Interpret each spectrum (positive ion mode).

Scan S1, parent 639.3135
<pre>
161.127 [4]
165.092 [35] C10H13O2+
166.089 [5]
167.069 [4]
177.125 [3]
195.000 [3]
199.024 [9] C8H7O6+
205.120 [3]
217.029 [4]
291.081 [3]
443.310 [4]
446.304 [3]
461.356 [3]
463.283 [100] C28H40NaO4+
464.290 [34] C28H41NaO4+•
465.305 [3]
479.319 [3]
639.318 [15] C34H48NaO10+ precursor
</pre>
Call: Ion formula probably C34H48NaO10+. RT 6.6 min.

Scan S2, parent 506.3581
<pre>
98.985 [10] H4O4P+
104.108 [43] C5H14NO+
124.979 [9]
125.002 [22]
125.999 [4]
166.062 [6]
181.024 [15]
182.037 [5]
184.074 [100] C5H15NO4P+
185.074 [5]
199.021 [4]
240.097 [14]
249.264 [5]
341.249 [5] C23H33O2+
503.358 [19]
504.363 [23]
506.361 [15] C26H53NO6P+ precursor
</pre>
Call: Ion C26H53NO6P+, likely [M+H]+ of C26H52NO6P; structure open. Class: Glycerophospholipids. A better scan would help confirm this. RT 7.0 min.

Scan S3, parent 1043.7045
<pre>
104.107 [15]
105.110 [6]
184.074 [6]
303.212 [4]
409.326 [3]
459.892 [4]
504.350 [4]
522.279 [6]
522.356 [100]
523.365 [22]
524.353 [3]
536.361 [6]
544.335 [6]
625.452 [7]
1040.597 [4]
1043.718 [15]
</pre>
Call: Composition C52H105N2O14P2+; not identified further. Much of the strong signal is not assigned to this ion. RT 6.9 min.

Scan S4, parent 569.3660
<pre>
95.013 [6] C5H3O2+
109.103 [8]
123.045 [100] C7H7O2+
124.048 [7]
147.045 [59] C9H7O2+
148.045 [5]
151.076 [5] C9H11O2+
163.079 [7]
165.092 [8] C10H13O2+
177.096 [5]
187.119 [5]
189.054 [15] C11H9O3+
190.060 [8]
207.136 [5]
219.063 [12]
220.063 [5]
223.164 [6]
235.169 [6] C15H23O2+
245.036 [7]
333.273 [13]
361.273 [31] C23H37O3+
362.280 [11]
375.325 [25] C25H43O2+
376.328 [7]
393.334 [10]
399.323 [10]
458.303 [6]
458.344 [11]
</pre>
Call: Ion formula probably C31H53O9+. RT 7.1 min.

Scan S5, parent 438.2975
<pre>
98.985 [4] H4O4P+
109.103 [3]
155.010 [9] C3H8O5P+
266.284 [100] C18H36N+
267.288 [22]
284.296 [17] C18H38NO+
364.258 [4]
</pre>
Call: Tentatively the lipid LPE O-16:1 (C21H44NO6P, [M+H]+). A better scan would help confirm this. RT 6.8 min.

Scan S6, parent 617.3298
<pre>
107.088 [6]
121.099 [9]
147.117 [10] C11H15+
151.075 [100] C9H11O2+
152.080 [7]
161.133 [7] C12H17+
163.151 [6]
165.092 [9] C10H13O2+
175.075 [58] C11H11O2+
175.147 [6]
176.079 [9]
177.091 [11] C11H13O2+
189.095 [7]
189.163 [6] C14H21+
191.106 [46] C12H15O2+
205.124 [18]
206.124 [6]
216.081 [7]
217.084 [50]
218.089 [8]
219.140 [8]
247.097 [29] C14H15O4+
248.105 [9]
277.216 [6] C18H29O2+
291.088 [16]
303.229 [7]
305.981 [7]
423.286 [8]
</pre>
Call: Ion formula probably C34H49O10+. RT 6.6 min.

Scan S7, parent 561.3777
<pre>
109.102 [18] C8H13+
119.090 [12]
133.101 [11] C10H13+
135.117 [41] C10H15+
141.019 [100] C6H5O4+
147.118 [11] C11H15+
148.118 [17]
149.131 [19]
159.030 [11]
159.118 [22] C12H15+
161.136 [15]
163.148 [9] C12H19+
174.133 [8]
175.149 [10]
176.152 [13]
177.163 [13] C13H21+
187.151 [17]
189.162 [9]
203.173 [13]
215.183 [21]
217.191 [11]
229.193 [10]
249.221 [10] C17H29O+
257.224 [13]
384.332 [9]
385.347 [45] C27H45O+
543.375 [9]
561.376 [13] C33H53O7+ precursor
</pre>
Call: Ion formula probably C33H53O7+. A better scan would help confirm this. RT 6.7 min.

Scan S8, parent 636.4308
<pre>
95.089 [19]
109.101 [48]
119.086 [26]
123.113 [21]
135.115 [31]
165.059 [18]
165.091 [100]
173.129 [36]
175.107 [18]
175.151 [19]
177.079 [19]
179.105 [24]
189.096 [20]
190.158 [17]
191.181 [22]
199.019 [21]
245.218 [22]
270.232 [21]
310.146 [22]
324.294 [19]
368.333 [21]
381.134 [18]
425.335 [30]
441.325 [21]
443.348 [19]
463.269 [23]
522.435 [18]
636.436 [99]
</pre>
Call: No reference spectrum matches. Formula: undetermined. Small ions: 119.086 C9H11+, 109.101 C8H13+. RT 7.0 min.

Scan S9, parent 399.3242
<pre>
95.085 [4] C7H11+
109.024 [4]
109.100 [12] C8H13+
131.084 [8]
133.096 [6]
134.075 [5]
135.077 [7]
135.116 [7]
136.080 [4]
137.060 [100] C8H9O2+
147.038 [4]
147.116 [10]
149.093 [9]
149.128 [4]
155.083 [6]
159.111 [7]
163.069 [7]
173.131 [4]
175.079 [5]
177.090 [28]
189.164 [4]
191.106 [8]
199.148 [5] C15H19+
203.178 [5]
243.203 [5]
</pre>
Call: Ion formula probably C27H43O2+. RT 7.1 min.
Possible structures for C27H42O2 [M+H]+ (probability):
- 0.06 CC(C)CCCC(C)C1CCC2C3CCC45OC4C(=O)C=CC5(C)C3CCC12C
- 0.04 CC(C)=CCCC(C)CCCC(C)=CCCC1(C)CCc2cc(O)cc(C)c2O1 (in silico)
- 0.03 CC(=CCCC1(C)CCc2cc(O)cc(C)c2O1)CCC=C(C)CCCC(C)C
- 0.87 other

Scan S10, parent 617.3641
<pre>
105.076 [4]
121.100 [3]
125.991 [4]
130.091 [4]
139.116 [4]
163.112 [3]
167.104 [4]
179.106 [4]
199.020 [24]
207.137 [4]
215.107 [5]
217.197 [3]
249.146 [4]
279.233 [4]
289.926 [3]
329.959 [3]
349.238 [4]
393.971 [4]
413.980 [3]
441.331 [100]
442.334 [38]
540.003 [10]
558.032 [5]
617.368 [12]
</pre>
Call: Ion formula probably C33H54NaO9+. A better scan would help confirm this. RT 7.1 min.

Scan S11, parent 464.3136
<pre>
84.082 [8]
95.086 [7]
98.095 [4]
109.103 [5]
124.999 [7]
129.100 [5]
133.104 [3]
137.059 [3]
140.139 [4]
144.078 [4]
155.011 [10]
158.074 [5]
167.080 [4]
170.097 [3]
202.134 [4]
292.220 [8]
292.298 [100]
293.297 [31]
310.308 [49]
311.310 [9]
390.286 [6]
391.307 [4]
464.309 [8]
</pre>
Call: Composition C23H47NO6P+; not identified further. A better scan would help confirm this. RT 6.9 min.

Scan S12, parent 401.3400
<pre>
109.064 [11]
121.061 [4]
122.068 [3]
135.083 [5]
137.059 [100] C8H9O2+
138.062 [12]
149.100 [7]
149.129 [4]
162.069 [3]
163.074 [10]
177.089 [32]
178.096 [4]
179.099 [3]
191.107 [17] C12H15O2+
399.251 [3]
</pre>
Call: Ion formula probably C27H45O2+. A better scan would help confirm this. RT 7.1 min.
Possible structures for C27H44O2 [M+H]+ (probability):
- 0.11 2,8-dimethyl-2-(4,8,12-trimethyltridecyl)chromen-6-ol, Cc1cc(O)cc2c1OC(C)(CCCC(C)CCCC(C)CCCC(C)C)C=C2
- 0.04 CC(=CCCC1(C)CCc2cc(O)cc(C)c2O1)CCCC(C)CCCC(C)C
- 0.03 CC(=CCCC(C)CCCC1(C)CCc2cc(O)cc(C)c2O1)CCCC(C)C
- 0.03 CC(C)=CCCC(C)CCCC(C)CCCC1(C)CCc2cc(O)cc(C)c2O1
- 0.79 other

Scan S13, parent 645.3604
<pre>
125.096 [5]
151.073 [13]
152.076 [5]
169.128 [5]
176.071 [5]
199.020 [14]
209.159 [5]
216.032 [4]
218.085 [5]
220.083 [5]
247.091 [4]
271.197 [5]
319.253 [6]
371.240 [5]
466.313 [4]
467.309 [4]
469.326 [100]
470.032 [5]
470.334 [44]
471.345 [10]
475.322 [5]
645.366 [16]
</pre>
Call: Composition C34H54NaO10+; not identified further. A better scan would help confirm this. RT 7.2 min.

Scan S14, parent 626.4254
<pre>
91.055 [5] C7H7+
112.122 [5]
141.019 [9] C6H5O4+
151.075 [100] C9H11O2+
175.074 [18]
176.076 [12]
177.091 [11] C11H13O2+
191.106 [38] C12H15O2+
193.123 [6] C12H17O2+
202.854 [5]
205.120 [10]
206.121 [7]
218.928 [5]
237.202 [6]
247.100 [8]
267.953 [5]
287.958 [8]
317.222 [6]
353.199 [5]
415.316 [6]
455.346 [5]
477.997 [9]
480.358 [11] C32H48O3+•
481.359 [5]
553.283 [5]
623.031 [17]
624.022 [22]
</pre>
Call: Ion formula probably C34H60NO9+. A better scan would help confirm this. RT 7.4 min.

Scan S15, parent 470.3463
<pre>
85.029 [100] C4H5O2+
93.068 [13]
95.084 [10]
97.065 [5] C6H9O+
105.073 [5]
109.099 [10]
113.062 [5]
119.087 [14]
121.101 [25] C9H13+
125.098 [6]
131.083 [10]
133.100 [10]
135.118 [30] C10H15+
144.100 [41]
145.102 [7]
147.116 [13]
149.133 [11] C11H17+
151.108 [9]
161.131 [5]
165.126 [11]
167.138 [6]
175.150 [21]
195.135 [7]
231.217 [6]
259.205 [16]
277.215 [56] C18H29O2+
379.246 [17]
470.349 [43] C26H48NO6+ precursor
</pre>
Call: Ion formula probably C26H48NO6+. A better scan would help confirm this. RT 6.9 min.

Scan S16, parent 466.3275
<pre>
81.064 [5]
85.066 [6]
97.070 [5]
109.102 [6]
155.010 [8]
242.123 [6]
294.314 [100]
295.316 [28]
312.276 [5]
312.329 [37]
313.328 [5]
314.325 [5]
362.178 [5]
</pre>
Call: Composition C23H49NO6P+; not identified further. A better scan would help confirm this. RT 7.4 min.

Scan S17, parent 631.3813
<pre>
151.074 [4] C7H12NaO2+
199.022 [20] C6H8NaO6+
200.024 [4]
455.349 [100] C28H48NaO3+
456.354 [34]
457.355 [3]
631.383 [19] C34H56NaO9+ precursor
</pre>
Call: Ion C34H56NaO9+, likely [M+Na]+ of C34H56O9; structure open. RT 7.3 min.

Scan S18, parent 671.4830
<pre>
161.055 [4]
257.152 [3]
317.169 [4]
317.208 [3]
319.224 [100] C18H32NaO3+
320.228 [18]
334.185 [4]
375.167 [4]
375.253 [30] C23H35O4+
376.256 [4]
383.324 [3]
408.308 [4]
597.372 [4]
</pre>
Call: Ion formula probably C39H68NaO7+. RT 7.3 min.

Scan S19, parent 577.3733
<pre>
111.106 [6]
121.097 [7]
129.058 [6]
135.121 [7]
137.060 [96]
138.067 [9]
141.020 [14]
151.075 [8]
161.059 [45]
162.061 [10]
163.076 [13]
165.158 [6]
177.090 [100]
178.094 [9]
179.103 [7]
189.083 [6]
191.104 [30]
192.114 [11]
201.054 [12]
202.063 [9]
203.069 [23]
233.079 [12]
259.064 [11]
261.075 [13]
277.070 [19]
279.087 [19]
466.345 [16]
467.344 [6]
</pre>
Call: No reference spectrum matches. Formula: undetermined. Small ions: 137.060 C8H9O2+, 121.097 C4H13N2O2+. RT 7.1 min.

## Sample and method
Species: Mus musculus
Acquired on: maXis
Preparation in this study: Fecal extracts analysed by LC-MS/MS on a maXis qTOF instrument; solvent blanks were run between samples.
Method: maXis qTOF, LC-MS/MS
Time: 24 hours
Treatment: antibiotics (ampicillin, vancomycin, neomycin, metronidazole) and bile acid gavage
Material: feces
Data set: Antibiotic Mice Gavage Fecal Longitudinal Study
